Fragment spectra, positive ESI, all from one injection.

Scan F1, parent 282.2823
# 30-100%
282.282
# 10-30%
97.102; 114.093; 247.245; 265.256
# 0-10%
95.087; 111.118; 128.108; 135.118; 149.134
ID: A weak lead: FA 18:1 amide, C18H35NO, [M+H]+. RT = 4239 s.
Peak assignments: 95.087 C7H11+ (loss of C11H25NO) | 97.102 C7H13+ (loss of C11H23NO) | 111.118 C8H15+ (loss of C10H21NO) | 114.093 C6H12NO+ (loss of C12H24) | 128.108 C7H14NO+ (loss of C11H22) | 135.118 C10H15+ (loss of C8H21NO) | 149.134 C11H17+ (loss of C7H19NO) | 247.245 C18H31+ (loss of H2O + NH3) | 265.256 C18H33O+ (loss of NH3) | 282.282 C18H36NO+ (precursor)

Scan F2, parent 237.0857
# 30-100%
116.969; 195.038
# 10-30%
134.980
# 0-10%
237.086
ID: Likely calcium adduct ion: CaC8H21O3S+. RT = 4239 s

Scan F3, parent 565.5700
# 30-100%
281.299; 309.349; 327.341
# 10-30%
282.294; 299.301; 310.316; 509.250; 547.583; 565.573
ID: The ion is C36H73N2O2+. A better scan would help confirm this. RT = 4244 s.
Peak assignments: 281.299 C18H37N2+ | 310.316 C20H40NO+ | 327.341 C20H43N2O+ | 565.573 C36H73N2O2+ (precursor)

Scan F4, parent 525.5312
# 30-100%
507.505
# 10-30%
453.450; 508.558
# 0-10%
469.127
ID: Tentative composition C34H69O3+. A better scan would help confirm this. Some main peaks are unassigned, so the spectrum may be mixed. RT = 4246 s

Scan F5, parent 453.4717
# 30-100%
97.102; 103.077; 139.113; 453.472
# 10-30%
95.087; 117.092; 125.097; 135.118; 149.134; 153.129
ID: Tentatively methyl nonacosanoate, CCCCCCCCCCCCCCCCCCCCCCCCCCCCC(=O)OC or a related isomer (C30H60O2, [M+H]+). Class: Fatty Acyls. RT = 4250 s.
Ranked candidates for C30H60O2 [M+H]+: methyl nonacosanoate, CCCCCCCCCCCCCCCCCCCCCCCCCCCCC(=O)OC: 37% | ethyl octacosanoate, CCCCCCCCCCCCCCCCCCCCCCCCCCCC(=O)OCC: 6% | Octyl docosanoate, CCCCCCCCCCCCCCCCCCCCCC(=O)OCCCCCCCC: 4% | something else: 53%
Peak assignments: 95.087 C7H11+ | 97.102 C7H13+ | 103.077 C5H11O2+ | 117.092 C6H13O2+ | 125.097 C8H13O+ | 135.118 C10H15+ | 139.113 C9H15O+ | 149.134 C11H17+ | 153.129 C10H17O+ | 453.472 C30H61O2+ (precursor)

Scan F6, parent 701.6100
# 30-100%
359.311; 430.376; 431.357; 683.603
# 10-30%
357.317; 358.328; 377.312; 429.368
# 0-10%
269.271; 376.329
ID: Tentative composition C43H82NaO5+. This ion alone may not settle the call. RT = 4252 s.
Peak assignments: 377.312 C24H41O3+ | 431.357 C26H48NaO3+ | 683.603 C43H80NaO4+ (loss of H2O)

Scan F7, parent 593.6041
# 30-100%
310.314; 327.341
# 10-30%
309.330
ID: Likely CCCCCCCCCCCCCCCCCC(=O)NCCNC(=O)CCCCCCCCCCCCCCCCC or a close isomer (C38H76N2O2, [M+H]+). RT = 4255 s.
Ranked candidates for C38H76N2O2 [M+H]+: CCCCCCCCCCCCCCCCCC(=O)NCCNC(=O)CCCCCCCCCCCCCCCCC: 75% | something else: 25%
Peak assignments: 309.330 C20H41N2+ | 310.314 C20H40NO+ | 327.341 C20H43N2O+

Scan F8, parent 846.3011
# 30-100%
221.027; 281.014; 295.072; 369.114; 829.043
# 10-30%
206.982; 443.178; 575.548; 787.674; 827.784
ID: Likely siloxane background ion. A better scan would help confirm this. RT = 4260 s

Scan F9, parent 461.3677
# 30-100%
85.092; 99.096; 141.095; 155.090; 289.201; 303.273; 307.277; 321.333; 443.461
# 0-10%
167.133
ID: Tentative composition C29H49O4+. A better scan would help confirm this. Some main peaks are unassigned, so the spectrum may be mixed. RT = 4265 s

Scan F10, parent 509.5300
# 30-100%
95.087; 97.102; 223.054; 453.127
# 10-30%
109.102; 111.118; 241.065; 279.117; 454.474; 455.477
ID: Small ions: 111.118 C8H15+, 97.102 C7H13+. RT = 4267 s

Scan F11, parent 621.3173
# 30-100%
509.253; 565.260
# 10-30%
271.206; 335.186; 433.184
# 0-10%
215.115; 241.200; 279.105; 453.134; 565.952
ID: Ion C33H51O7P2+, likely [M+H]+ of C33H50O7P2; structure open. Class: Benzene and substituted derivatives. A better scan would help confirm this. RT = 4271 s.
Ranked candidates for C33H50O7P2 [M+H]+: CC(C)(C)c1ccc(OP2OCC3(CO2)COP(=O)(Oc2ccc(C(C)(C)C)cc2C(C)(C)C)OC3)c(C(C)(C)C)c1: 29% | CC(C)(C)c1ccc(OP2(=O)OCC3(CO2)COP(=O)(c2ccc(C(C)(C)C)cc2C(C)(C)C)OC3)c(C(C)(C)C)c1 (in silico): 3% | something else: 68%
Peak assignments: 241.200 C18H25+ | 271.206 C19H27O+ | 565.260 C29H43O7P2+ (loss of C4H8)

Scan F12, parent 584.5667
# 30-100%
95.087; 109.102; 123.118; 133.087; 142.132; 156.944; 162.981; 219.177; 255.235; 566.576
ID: Tentative composition C36H74NO4+. A better scan would help confirm this. RT = 4275 s

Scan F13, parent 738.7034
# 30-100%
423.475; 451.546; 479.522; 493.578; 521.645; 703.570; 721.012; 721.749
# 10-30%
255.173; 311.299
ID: Tentative composition C46H92NO5+. A better scan would help confirm this. RT = 4284 s

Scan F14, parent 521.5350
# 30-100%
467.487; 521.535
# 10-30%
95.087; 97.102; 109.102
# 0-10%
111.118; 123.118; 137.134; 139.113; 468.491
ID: Formula candidates: C35H69O2+, score 0.54. If C35H69O2+: peaks explained: 467.487 C31H63O2+, 139.113 C9H15O+, 137.134 C10H17+, 123.118 C9H15+, 111.118 C8H15+, 109.102 C8H13+, 97.102 C7H13+, 95.087 C7H11+. RT = 4286 s

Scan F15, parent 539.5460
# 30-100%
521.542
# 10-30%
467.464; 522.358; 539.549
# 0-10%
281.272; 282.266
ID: Tentative composition C35H71O3+. RT = 4288 s

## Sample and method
Sample origin: Mus musculus
Acquired on: LTQ Orbitrap Velos
Preparation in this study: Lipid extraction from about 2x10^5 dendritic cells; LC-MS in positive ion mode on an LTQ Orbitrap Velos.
Sample: material: dendritic cells; time: 12 h; method: lipidomics, positive mode, LTQ Orbitrap Velos; treatment: West Nile virus wild type (WNV-NY)
Study: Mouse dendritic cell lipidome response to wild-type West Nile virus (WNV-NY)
